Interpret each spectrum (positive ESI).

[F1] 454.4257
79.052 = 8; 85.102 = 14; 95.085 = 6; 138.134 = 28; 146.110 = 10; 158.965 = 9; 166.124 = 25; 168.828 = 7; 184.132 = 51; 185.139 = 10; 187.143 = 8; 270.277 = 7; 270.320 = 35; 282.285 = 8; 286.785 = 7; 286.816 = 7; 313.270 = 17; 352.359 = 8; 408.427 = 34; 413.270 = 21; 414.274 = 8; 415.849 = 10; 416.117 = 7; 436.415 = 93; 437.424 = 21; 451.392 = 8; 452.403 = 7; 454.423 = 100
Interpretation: The ion is C28H56NO3+. RT = 8.2 min

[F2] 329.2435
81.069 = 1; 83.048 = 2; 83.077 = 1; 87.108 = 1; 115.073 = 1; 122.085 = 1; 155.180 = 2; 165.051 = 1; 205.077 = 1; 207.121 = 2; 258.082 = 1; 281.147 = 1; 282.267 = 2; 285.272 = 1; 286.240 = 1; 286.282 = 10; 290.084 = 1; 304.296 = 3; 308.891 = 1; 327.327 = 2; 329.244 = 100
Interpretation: Best ion formula, uncertain: C20H34NaO2+. This ion alone may not settle the call. RT = 8.0 min

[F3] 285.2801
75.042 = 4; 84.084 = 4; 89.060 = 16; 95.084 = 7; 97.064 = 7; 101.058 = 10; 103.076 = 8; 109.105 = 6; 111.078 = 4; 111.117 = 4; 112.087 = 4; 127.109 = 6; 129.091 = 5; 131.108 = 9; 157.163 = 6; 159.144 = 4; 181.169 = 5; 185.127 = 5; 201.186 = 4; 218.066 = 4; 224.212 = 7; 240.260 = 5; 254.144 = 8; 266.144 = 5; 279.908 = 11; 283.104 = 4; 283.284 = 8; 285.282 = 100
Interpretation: Best ion formula, uncertain: C18H37O2+. RT = 8.0 min

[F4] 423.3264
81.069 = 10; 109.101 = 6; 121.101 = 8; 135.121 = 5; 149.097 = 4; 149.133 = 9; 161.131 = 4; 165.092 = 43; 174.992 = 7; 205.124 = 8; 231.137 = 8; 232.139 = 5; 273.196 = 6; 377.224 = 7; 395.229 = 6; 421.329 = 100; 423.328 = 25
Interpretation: Best ion formula, uncertain: C29H43O2+. Some main peaks are unassigned, so the spectrum may be mixed. RT = 8.1 min

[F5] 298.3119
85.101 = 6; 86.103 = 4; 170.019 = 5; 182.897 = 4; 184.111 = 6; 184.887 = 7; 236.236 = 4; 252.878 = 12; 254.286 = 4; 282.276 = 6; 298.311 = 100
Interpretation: C19H40NO+; most likely C19H39NO as [M+H]+. No structure assigned. RT = 8.1 min

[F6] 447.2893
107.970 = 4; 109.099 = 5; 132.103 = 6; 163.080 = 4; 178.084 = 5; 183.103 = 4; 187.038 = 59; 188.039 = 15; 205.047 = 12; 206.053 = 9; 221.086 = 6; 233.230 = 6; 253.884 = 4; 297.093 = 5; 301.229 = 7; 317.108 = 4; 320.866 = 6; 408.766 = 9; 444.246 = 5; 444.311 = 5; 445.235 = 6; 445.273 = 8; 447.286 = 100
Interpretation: Best ion formula, uncertain: C28H40NaO3+. This scan alone may not settle the call. RT = 8.1 min

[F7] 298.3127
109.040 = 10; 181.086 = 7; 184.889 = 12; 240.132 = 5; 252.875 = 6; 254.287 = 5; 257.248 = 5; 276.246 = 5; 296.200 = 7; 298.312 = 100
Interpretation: Best ion formula, uncertain: C19H40NO+. This scan alone may not settle the call. RT = 8.1 min

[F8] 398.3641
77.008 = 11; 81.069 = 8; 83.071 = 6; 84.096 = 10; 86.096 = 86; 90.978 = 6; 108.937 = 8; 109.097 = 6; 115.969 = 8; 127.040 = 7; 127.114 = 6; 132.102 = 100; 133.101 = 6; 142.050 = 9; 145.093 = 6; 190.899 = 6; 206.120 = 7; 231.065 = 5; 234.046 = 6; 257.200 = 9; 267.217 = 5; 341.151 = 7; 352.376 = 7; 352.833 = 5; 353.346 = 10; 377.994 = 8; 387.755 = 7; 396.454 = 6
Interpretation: Tentatively 4-methyl-2-(octadecanoylamino)pentanoic acid, CCCCCCCCCCCCCCCCCC(=O)NC(CC(C)C)C(=O)O or a related isomer (C24H47NO3, [M+H]+). Likely class: Carboxylic acids and derivatives. RT = 8.0 min.
Ranked candidates for C24H47NO3 [M+H]+: 4-methyl-2-(octadecanoylamino)pentanoic acid, CCCCCCCCCCCCCCCCCC(=O)NC(CC(C)C)C(=O)O: 42%; 2-(octadecanoylamino)hexanoic acid, CCCCCCCCCCCCCCCCCC(=O)NC(CCCC)C(=O)O: 16%; not listed: 42%
Peak formulas, by exact mass: 133.101 C10H13+; 132.102 C6H14NO2+; 127.040 C6H7O3+; 86.096 C5H12N+

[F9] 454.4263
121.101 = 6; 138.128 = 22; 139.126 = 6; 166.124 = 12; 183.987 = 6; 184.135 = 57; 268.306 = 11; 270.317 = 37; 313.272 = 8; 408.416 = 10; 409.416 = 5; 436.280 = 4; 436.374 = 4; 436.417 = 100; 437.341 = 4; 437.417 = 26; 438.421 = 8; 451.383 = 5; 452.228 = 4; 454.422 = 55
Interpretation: Mass differences fit H2O to 436.417. Formula candidates: C28H56NO3+ 0.96. If right, neutral C28H55NO3, [M+H]+. Under C28H56NO3+: peaks explained: 436.417 C28H54NO2+, 313.272 C19H37O3+, 270.317 C18H40N+, 184.135 C10H18NO2+, 166.124 C10H16NO+, 138.128 C9H16N+, 121.101 C9H13+. RT = 8.2 min

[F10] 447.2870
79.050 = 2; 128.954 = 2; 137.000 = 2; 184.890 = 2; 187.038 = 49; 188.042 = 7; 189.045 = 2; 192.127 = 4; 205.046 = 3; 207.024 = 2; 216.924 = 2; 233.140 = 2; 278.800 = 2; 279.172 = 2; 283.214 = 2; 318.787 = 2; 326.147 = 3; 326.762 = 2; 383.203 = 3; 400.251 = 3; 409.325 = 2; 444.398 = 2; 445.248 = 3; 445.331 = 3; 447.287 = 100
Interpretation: C28H40NaO3+; most likely C28H40O3 as [M+Na]+. No structure assigned. This scan alone may not settle the call. RT = 8.2 min.
Peak formulas, by exact mass: 447.287 C28H40NaO3+ precursor; 279.172 C18H24NaO+

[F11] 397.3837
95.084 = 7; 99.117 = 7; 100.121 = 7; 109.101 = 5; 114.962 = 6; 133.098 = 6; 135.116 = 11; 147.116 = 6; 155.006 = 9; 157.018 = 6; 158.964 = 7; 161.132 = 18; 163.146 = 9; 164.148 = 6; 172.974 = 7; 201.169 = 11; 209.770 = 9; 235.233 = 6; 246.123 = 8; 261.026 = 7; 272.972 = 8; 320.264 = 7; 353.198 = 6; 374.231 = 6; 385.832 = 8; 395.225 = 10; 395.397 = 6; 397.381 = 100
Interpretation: Best ion formula, uncertain: C29H49+. RT = 8.2 min

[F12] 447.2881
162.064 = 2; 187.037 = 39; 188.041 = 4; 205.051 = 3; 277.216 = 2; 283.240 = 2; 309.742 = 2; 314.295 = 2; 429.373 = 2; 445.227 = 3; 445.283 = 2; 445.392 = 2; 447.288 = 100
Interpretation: C28H40NaO3+; most likely C28H40O3 as [M+Na]+. No structure assigned. This scan alone may not settle the call. RT = 8.1 min.
Peak formulas, by exact mass: 447.288 C28H40NaO3+ precursor; 187.037 C9H8NaO3+

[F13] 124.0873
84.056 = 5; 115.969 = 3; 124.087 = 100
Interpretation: C6H10N3+; most likely C6H9N3 as [M+H]+. No structure assigned. This scan alone may not settle the call. RT = 7.9 min.
Ranked candidates for C6H9N3 [M+H]+: 3,3'-Iminobispropanenitrile, N#CCCNCCC#N: 25%; 2,5-dimethylpyrimidin-4-amine, Cc1ncc(C)c(N)n1: 3%; not listed: 72%
Peak formulas, by exact mass: 124.087 C6H10N3+ precursor; 84.056 C3H6N3+ loss of C3H4

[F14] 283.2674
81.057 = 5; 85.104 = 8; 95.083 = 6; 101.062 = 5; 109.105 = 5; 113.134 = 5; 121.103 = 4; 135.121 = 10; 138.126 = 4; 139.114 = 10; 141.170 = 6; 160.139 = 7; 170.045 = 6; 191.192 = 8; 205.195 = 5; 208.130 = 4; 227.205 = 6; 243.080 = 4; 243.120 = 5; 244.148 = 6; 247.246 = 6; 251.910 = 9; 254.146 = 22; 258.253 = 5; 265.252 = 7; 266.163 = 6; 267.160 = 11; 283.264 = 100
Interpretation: Mass differences fit 2 H2O to 247.246, C4H8 to 227.205. RT = 7.9 min

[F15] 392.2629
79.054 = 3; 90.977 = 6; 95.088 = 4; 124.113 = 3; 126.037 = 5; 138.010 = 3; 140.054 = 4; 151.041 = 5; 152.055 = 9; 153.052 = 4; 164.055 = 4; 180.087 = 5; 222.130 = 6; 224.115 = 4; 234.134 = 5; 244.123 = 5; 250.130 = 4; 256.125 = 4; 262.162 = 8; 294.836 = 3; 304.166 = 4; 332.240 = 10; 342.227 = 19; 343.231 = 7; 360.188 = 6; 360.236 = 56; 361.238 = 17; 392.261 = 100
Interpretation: Mass differences fit CH4O to 360.236. Small ions: 124.113 C8H14N+. Formula candidates: C23H38NO2S+ 0.19. RT = 8.2 min

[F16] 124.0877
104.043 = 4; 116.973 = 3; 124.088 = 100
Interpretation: Best ion formula, uncertain: C6H10N3+. This scan alone may not settle the call. RT = 7.8 min

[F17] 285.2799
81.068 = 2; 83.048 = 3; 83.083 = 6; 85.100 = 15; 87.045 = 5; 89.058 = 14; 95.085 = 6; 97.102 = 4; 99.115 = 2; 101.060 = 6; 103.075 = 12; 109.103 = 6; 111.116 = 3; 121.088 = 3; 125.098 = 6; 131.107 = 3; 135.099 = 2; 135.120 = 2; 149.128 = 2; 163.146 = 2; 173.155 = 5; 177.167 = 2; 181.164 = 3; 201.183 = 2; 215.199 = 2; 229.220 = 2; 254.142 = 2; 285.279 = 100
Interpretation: The ion is C18H37O2+. This scan alone may not settle the call. RT = 8.0 min

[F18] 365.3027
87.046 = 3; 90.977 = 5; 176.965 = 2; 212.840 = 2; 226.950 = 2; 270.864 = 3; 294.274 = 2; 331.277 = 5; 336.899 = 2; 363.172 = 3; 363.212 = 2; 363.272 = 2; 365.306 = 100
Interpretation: Best ion formula, uncertain: C21H42NaO3+. This ion alone may not settle the call. RT = 8.0 min

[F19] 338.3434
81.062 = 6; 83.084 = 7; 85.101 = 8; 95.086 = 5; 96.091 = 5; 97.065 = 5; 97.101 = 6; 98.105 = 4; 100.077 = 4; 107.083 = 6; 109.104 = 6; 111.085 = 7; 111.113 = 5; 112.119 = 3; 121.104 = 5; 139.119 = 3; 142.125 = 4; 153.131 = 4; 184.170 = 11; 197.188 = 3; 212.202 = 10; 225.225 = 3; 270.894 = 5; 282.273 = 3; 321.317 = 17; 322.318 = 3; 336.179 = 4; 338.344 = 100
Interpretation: Probably FA 22:1 amide, C22H43NO, as [M+H]+. RT = 8.2 min

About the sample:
Sample origin: Homo sapiens
MS platform: impact
Time: day 0
Clinical group: healthy
Extract: ethanol-water (9:1)
Method: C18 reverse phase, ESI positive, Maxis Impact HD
Material: feces
Dataset: Malawi Legume Study
Repository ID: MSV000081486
